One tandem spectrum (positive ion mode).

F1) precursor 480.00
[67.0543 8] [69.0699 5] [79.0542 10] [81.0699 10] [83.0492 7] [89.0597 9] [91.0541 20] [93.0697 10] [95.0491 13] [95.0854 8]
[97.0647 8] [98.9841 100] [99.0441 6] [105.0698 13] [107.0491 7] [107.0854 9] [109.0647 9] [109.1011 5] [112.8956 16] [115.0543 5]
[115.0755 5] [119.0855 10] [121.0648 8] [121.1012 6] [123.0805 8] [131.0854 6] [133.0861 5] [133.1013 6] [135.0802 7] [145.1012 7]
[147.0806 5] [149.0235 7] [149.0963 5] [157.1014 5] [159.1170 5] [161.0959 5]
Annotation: Likely inorganic or metal-containing ion. This scan alone may not settle the call. (p = 0.78). RT = 706 s

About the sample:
Organism listed for the study: Water
Study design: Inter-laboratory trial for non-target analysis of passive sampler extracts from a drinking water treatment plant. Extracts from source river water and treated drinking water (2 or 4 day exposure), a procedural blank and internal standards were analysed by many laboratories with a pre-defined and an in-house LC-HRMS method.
Material: river water passive sampler extract
Method: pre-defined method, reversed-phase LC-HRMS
